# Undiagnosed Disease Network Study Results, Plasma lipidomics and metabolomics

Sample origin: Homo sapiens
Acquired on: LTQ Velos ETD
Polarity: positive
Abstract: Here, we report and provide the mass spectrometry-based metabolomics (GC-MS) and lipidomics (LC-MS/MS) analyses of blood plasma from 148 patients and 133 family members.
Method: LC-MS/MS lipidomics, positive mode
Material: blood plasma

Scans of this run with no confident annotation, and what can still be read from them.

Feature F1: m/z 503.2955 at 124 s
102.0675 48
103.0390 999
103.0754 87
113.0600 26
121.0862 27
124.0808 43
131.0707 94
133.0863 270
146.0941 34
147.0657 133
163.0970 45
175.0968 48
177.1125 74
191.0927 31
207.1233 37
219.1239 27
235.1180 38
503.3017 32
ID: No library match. Ranked ion formulas (unconfirmed): C24H43N2O9+ (score 0.10, explains 93%). By mass alone: 147.0657 C6H11O4+, 133.0863 C6H13O3+, 103.0390 C4H7O3+. Commonly read as 133.0863 (polyethylene glycol unit), though other structures fit.

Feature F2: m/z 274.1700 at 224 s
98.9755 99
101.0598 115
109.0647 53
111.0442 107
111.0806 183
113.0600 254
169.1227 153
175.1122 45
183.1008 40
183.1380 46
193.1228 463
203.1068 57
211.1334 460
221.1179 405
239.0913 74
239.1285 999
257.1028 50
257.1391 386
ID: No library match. No confident formula. By mass alone: 111.0806 C7H11O+.

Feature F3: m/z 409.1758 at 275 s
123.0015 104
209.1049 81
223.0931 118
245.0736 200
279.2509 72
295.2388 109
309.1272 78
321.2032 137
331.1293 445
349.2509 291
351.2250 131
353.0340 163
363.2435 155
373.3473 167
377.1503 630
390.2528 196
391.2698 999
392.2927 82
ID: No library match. No confident formula. Neutral losses: CH4O to 377.1503, C6H6 to 331.1293.

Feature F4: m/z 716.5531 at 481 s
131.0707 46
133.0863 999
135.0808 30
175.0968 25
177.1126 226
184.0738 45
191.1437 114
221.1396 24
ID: Main product ions: 177.1126 C8H17O4+, 133.0863 C6H13O3+. Tentatively CCCCCCCCCCCCCCOCCOCCOCCOCCOCCOCCOCCOCCOCCOCCOCCO or a related isomer (C36H74O12, [M+NH4]+). Class: Organooxygen compounds.
Chance of each structure for C36H74O12 [M+NH4]+: CCCCCCCCCCCCCCOCCOCCOCCOCCOCCOCCOCCOCCOCCOCCOCCO 51%; not listed 49%

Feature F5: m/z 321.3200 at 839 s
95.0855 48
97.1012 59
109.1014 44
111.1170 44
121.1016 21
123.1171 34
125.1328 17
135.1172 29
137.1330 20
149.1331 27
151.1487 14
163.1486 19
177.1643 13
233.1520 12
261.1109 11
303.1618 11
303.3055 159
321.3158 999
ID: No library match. No confident formula. By mass alone: 109.1014 C8H13+, 97.1012 C7H13+, 95.0855 C7H11+.

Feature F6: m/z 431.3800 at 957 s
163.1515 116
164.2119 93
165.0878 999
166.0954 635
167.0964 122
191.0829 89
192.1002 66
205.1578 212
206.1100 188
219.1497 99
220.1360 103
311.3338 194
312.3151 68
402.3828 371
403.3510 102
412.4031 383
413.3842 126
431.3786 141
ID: Best ion formula, uncertain: C29H49O2+. The selected precursor is its M+2 isotope peak.

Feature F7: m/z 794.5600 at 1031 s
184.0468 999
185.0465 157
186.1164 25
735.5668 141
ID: Best ion formula, uncertain: C45H79NO8P+. The selected precursor is its M+2 isotope peak.

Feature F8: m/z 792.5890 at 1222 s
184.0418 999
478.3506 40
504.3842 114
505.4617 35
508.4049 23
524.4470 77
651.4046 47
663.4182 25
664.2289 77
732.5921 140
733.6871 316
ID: Best ion formula, uncertain: C46H83NO7P+. This scan alone may not settle the call.
